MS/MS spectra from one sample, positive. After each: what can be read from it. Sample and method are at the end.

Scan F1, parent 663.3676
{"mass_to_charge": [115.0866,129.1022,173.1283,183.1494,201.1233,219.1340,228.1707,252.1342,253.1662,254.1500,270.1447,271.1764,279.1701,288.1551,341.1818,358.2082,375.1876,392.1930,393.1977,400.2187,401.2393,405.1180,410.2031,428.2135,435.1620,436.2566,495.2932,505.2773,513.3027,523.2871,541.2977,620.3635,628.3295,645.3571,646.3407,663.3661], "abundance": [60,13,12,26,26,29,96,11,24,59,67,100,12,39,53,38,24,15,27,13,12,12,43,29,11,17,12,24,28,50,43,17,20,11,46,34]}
Neutral losses: NH3 to 646.3407, H2O to 645.3571, H2O + NH3 to 628.3295, HNCO to 620.3635. By mass alone: 115.0866 C5H11N2O+. No confident formula. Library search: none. Observed at 2.0 min.

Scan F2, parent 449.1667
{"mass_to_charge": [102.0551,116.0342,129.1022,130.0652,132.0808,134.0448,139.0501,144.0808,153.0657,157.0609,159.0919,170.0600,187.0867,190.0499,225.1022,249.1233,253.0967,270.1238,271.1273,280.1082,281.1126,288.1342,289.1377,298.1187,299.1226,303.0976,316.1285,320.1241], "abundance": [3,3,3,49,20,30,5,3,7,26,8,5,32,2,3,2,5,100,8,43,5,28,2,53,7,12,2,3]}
[M+H]+ of C20H24N4O8; probably NC(CCC(=O)O)C(=O)NC(Cc1c[nH]c2ccccc12)C(=O)NC(CC(=O)O)C(=O)O or a near isomer. Likely class: Polypeptides. Confidence 0.78. Observed at 1.5 min.
Peak assignments: 303.0976 C15H15N2O5+; 298.1187 C16H16N3O3+; 288.1342 C15H18N3O3+; 280.1082 C16H14N3O2+; 270.1238 C15H16N3O2+; 253.0967 C15H13N2O2+; 187.0867 C11H11N2O+; 170.0600 C11H8NO+; 159.0919 C10H11N2+; 157.0609 C6H9N2O3+; 153.0657 C7H9N2O2+; 139.0501 C6H7N2O2+; 134.0448 C4H8NO4+; 132.0808 C9H10N+; 130.0652 C9H8N+
Candidates for C20H24N4O8 [M+H]+, with the chance of each: 78% NC(CCC(=O)O)C(=O)NC(Cc1c[nH]c2ccccc12)C(=O)NC(CC(=O)O)C(=O)O; 22% none of these

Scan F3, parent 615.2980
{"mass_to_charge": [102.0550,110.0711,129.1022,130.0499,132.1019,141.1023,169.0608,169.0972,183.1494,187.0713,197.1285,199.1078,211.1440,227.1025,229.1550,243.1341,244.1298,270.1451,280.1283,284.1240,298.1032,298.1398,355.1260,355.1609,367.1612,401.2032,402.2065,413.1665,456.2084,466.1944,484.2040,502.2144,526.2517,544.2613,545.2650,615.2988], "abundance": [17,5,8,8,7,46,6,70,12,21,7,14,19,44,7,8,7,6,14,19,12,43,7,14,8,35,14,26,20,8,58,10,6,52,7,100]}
Ion formula probably C26H43N6O11+. Confidence 0.81. Observed at 1.9 min.
Peak assignments: 615.2988 precursor; 544.2613 C23H38N5O10+ (C3H5NO lost); 526.2517 C23H36N5O9+ (C3H7NO2 lost); 502.2144 C20H32N5O10+; 484.2040 C20H30N5O9+; 466.1944 C20H28N5O8+; 456.2084 C19H30N5O8+; 413.1665 C17H25N4O8+; 355.1260 C14H19N4O7+; 298.1398 C13H20N3O5+; 298.1032 C12H16N3O6+; 284.1240 C12H18N3O5+; 280.1283 C13H18N3O4+; 270.1451 C12H20N3O4+; 244.1298 C10H18N3O4+; 229.1550 C11H21N2O3+; 227.1025 C10H15N2O4+; 211.1440 C11H19N2O2+; 199.1078 C9H15N2O3+; 197.1285 C10H17N2O2+; 187.0713 C7H11N2O4+; 183.1494 C10H19N2O+; 169.0972 C8H13N2O2+; 169.0608 C7H9N2O3+; 141.1023 C7H13N2O+; 132.1019 C6H14NO2+; 130.0499 C5H8NO3+; 129.1022 C6H13N2O+; 110.0711 C5H8N3+; 102.0550 C4H8NO2+
Candidates for C26H42N6O11 [M+H]+, with the chance of each: 12% CC(NC(=O)C1CCCN1C(=O)C(N)CCC(=O)O)C(=O)N1CCCC1C(=O)NC(C(=O)NC(C(=O)O)C(C)O)C(C)O; 5% CCC(C)C(NC(=O)C(C)NC(=O)C(CC(=O)O)NC(=O)C(C)NC(=O)C1CCCN1C(=O)C(N)CCC(=O)O)C(=O)O (in silico); 83% none of these

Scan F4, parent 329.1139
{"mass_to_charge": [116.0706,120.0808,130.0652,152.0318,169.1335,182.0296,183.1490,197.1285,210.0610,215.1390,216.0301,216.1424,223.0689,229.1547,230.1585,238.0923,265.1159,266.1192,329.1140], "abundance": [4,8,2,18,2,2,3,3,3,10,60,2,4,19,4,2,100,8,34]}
Ion formula probably C12H22N2NaO5S+. Confidence 0.57. Observed at 1.9 min.
Peak assignments: 329.1140 precursor; 265.1159 C11H18N2NaO4+ (CH4OS lost); 229.1547 C11H21N2O3+ (CHNaO2S lost); 216.0301 C6H11NNaO4S+; 215.1390 C10H19N2O3+; 152.0318 C5H7NNaO3+; 120.0808 C8H10N+; 116.0706 C5H10NO2+

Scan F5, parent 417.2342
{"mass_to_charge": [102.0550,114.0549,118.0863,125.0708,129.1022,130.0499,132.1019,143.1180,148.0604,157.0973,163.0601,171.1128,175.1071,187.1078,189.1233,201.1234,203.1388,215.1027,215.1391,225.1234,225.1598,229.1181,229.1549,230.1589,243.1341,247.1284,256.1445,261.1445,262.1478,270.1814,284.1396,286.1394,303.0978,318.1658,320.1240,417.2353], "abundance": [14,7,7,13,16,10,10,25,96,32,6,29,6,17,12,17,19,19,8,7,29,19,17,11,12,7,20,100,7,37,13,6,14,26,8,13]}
Ion formula probably C18H33N4O7+. Confidence 0.81. Observed at 1.8 min.
Peak assignments: 417.2353 precursor; 318.1658 C13H24N3O6+ (C5H9NO lost); 286.1394 C12H20N3O5+; 284.1396 C16H18N3O2+; 270.1814 C13H24N3O3+; 261.1445 C11H21N2O5+; 256.1445 C15H18N3O+; 247.1284 C10H19N2O5+; 243.1341 C11H19N2O4+; 229.1549 C11H21N2O3+; 229.1181 C10H17N2O4+; 225.1598 C12H21N2O2+; 225.1234 C11H17N2O3+; 215.1391 C10H19N2O3+; 215.1027 C9H15N2O4+; 203.1388 C9H19N2O3+; 201.1234 C9H17N2O3+; 189.1233 C8H17N2O3+; 187.1078 C8H15N2O3+; 175.1071 C7H15N2O3+; 171.1128 C8H15N2O2+; 163.0601 C6H11O5+; 157.0973 C7H13N2O2+; 148.0604 C5H10NO4+; 143.1180 C7H15N2O+; 132.1019 C6H14NO2+; 130.0499 C5H8NO3+; 129.1022 C6H13N2O+; 125.0708 C6H9N2O+; 118.0863 C5H12NO2+; 114.0549 C5H8NO2+; 102.0550 C4H8NO2+

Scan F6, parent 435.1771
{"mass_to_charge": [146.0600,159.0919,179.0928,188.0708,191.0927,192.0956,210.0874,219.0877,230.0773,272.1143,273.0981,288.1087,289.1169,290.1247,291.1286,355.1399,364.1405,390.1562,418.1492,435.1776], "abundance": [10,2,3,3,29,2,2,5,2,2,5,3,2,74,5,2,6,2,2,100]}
Likely formula C22H22N6O4 ([M+H]+, ion C22H23N6O4+). Confidence 0.86. Observed at 1.8 min.
Peak assignments: 435.1776 precursor; 364.1405 C19H18N5O3+ (C3H5NO lost); 290.1247 C13H16N5O3+; 273.0981 C13H13N4O3+; 219.0877 C10H11N4O2+; 191.0927 C9H11N4O+; 179.0928 C8H11N4O+; 146.0600 C9H8NO+

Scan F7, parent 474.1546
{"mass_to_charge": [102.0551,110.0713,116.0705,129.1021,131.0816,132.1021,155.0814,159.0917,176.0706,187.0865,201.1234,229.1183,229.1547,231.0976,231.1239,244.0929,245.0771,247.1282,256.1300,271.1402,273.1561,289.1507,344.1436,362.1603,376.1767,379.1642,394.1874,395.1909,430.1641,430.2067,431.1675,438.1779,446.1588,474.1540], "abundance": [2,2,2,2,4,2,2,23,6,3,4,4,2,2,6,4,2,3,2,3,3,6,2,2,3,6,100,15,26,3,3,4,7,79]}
Ion formula probably C21H25N5O6P+. Confidence 0.54. Observed at 2.1 min.
Peak assignments: 474.1540 precursor; 446.1588 C20H25N5O5P+ (CO lost); 430.1641 C20H25N5O4P+ (CO2 lost); 394.1874 C21H24N5O3+ (HPO3 lost); 176.0706 C10H10NO2+; 159.0917 C10H11N2+

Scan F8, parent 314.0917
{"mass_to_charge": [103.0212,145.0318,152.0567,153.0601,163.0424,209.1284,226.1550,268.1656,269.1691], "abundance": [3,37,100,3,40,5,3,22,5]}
Likely CSCC1OC(n2cnc3c(=O)[nH]c(N)nc32)C(O)C1O (C11H15N5O4S, [M+H]+). Likely class: 5'-deoxyribonucleosides. Confidence 0.73. Observed at 1.3 min.
Peak assignments: 163.0424 C6H11O3S+; 152.0567 C5H6N5O+ protonated guanine; 145.0318 C6H9O2S+
Candidates for C11H15N5O4S [M+H]+, with the chance of each: 73% CSCC1OC(n2cnc3c(=O)[nH]c(N)nc32)C(O)C1O; 27% none of these

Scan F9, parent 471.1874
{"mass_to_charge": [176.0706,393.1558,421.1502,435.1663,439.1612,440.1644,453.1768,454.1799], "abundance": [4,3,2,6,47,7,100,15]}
Likely formula C23H26N4O7 ([M+H]+, ion C23H27N4O7+). Confidence 0.80. Observed at 1.2 min.
Peak assignments: 453.1768 C23H25N4O6+ (H2O lost); 439.1612 C22H23N4O6+ (CH4O lost); 435.1663 C23H23N4O5+ (2 H2O lost)

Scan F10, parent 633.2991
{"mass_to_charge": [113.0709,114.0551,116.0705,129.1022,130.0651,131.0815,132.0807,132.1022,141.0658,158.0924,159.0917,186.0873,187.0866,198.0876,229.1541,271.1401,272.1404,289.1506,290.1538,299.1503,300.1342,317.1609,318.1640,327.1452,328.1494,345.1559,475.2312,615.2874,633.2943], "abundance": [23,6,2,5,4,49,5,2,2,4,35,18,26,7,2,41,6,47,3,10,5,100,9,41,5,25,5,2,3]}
By mass alone: 159.0917 C10H11N2+, 132.0807 C9H10N+, 131.0815 C5H11N2O2+, 114.0551 C5H8NO2+, 113.0709 C5H9N2O+. Commonly read as 159.0917 (tryptophan immonium), though other structures fit. Candidate ion formulas, none certain: C28H41N8O9+, score 0.09. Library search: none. Observed at 2.3 min.

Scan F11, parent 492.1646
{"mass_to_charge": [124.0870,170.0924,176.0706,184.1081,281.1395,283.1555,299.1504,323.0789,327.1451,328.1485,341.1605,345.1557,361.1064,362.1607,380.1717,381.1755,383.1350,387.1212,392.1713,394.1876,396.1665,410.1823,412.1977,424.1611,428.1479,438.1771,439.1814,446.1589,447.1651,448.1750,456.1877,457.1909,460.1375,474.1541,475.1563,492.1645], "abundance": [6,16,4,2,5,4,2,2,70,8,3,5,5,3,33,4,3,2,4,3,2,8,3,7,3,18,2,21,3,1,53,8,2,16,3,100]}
Neutral losses: H2O to 474.1541, HCl to 456.1877, CH2O2 to 446.1589. Candidate ion formulas, none certain: C25H26ClF3N3O2+, score 0.27. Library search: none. Observed at 1.0 min.

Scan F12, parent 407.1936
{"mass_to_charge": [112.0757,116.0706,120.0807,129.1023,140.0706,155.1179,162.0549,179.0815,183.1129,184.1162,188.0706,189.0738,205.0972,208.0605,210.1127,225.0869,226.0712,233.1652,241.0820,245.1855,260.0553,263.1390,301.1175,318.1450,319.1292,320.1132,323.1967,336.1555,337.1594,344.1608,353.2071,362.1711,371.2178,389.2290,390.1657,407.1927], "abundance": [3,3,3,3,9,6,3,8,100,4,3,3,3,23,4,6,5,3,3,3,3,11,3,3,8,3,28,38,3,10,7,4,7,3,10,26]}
Neutral losses: NH3 to 390.1657. By mass alone: 155.1179 C8H15N2O+. Candidate ion formulas, none certain: C19H27N4O6+, score 0.34. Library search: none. Observed at 2.1 min.

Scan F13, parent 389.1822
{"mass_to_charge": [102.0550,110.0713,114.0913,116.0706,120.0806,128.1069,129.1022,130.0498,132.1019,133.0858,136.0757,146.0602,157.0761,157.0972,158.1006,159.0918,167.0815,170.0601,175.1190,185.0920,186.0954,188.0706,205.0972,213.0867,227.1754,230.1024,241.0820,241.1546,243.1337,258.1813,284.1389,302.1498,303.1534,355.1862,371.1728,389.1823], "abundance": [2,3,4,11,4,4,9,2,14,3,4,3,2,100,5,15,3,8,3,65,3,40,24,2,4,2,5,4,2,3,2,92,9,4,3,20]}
[M+H]+ of C19H24N4O5; a weak lead is NC(CO)C(=O)N1CCCC1C(=O)NC(Cc1c[nH]c2ccccc12)C(=O)O or something close to it. Likely class: Carboxylic acids and derivatives. Confidence 0.52. Observed at 2.3 min.
Peak assignments: 389.1823 precursor; 302.1498 C16H20N3O3+ (C3H5NO2 lost); 241.1546 C12H21N2O3+; 241.0820 C10H13N2O5+; 205.0972 C11H13N2O2+; 188.0706 C11H10NO2+; 185.0920 C8H13N2O3+; 170.0601 C11H8NO+; 159.0918 C10H11N2+; 157.0972 C7H13N2O2+; 136.0757 C8H10NO+; 132.1019 C6H14NO2+; 129.1022 C6H13N2O+; 120.0806 C8H10N+; 116.0706 C5H10NO2+
Candidates for C19H24N4O5 [M+H]+, with the chance of each: 29% NC(CO)C(=O)N1CCCC1C(=O)NC(Cc1c[nH]c2ccccc12)C(=O)O; 71% none of these

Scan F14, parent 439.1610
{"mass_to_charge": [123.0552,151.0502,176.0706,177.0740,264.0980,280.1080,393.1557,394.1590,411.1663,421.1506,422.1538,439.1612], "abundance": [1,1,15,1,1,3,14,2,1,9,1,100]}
Likely formula C22H22N4O6 ([M+H]+, ion C22H23N4O6+). Confidence 0.80. Observed at 0.7 min.
Peak assignments: 439.1612 precursor; 421.1506 C22H21N4O5+ (H2O lost); 411.1663 C21H23N4O5+ (CO lost); 393.1557 C21H21N4O4+ (CH2O2 lost); 280.1080 C16H14N3O2+; 264.0980 C12H14N3O4+; 176.0706 C10H10NO2+; 123.0552 C6H7N2O+

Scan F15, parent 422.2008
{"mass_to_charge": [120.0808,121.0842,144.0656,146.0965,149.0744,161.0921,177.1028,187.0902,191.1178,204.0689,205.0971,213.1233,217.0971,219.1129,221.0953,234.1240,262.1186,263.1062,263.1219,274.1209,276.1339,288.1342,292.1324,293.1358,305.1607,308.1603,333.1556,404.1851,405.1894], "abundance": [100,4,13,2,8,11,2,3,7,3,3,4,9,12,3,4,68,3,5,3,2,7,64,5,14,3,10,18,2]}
By mass alone: 161.0921 C6H13N2O3+, 144.0656 C6H10NO3+, 120.0808 C8H10N+. Commonly read as 120.0808 (phenylalanine immonium), though other structures fit. No confident formula. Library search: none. Observed at 1.8 min.

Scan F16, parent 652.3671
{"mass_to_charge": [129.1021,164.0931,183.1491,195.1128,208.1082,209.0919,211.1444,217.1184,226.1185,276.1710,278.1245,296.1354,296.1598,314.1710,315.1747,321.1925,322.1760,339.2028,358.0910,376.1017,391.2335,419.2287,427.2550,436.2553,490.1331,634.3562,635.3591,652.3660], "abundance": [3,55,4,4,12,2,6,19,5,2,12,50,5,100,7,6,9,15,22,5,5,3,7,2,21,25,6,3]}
Ion formula probably C30H50N7O9+. Confidence 0.68. Observed at 2.0 min.
Peak assignments: 652.3660 precursor; 634.3562 C30H48N7O8+ (H2O lost); 427.2550 C20H35N4O6+; 376.1017 C18H18NO8+; 296.1598 C14H22N3O4+; 226.1185 C10H16N3O3+; 217.1184 C9H17N2O4+; 211.1444 C11H19N2O2+; 208.1082 C10H14N3O2+; 195.1128 C10H15N2O2+; 183.1491 C10H19N2O+; 164.0931 C7H10N5+

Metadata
Organism or sample type: Streptomyces sp.
Instrument: Q Exactive
Sample: method: C18 reversed phase, positive mode DDA, Q Exactive; time: 14 days; extract: methanol; material: culture extract; medium: ISP-2 agar
Data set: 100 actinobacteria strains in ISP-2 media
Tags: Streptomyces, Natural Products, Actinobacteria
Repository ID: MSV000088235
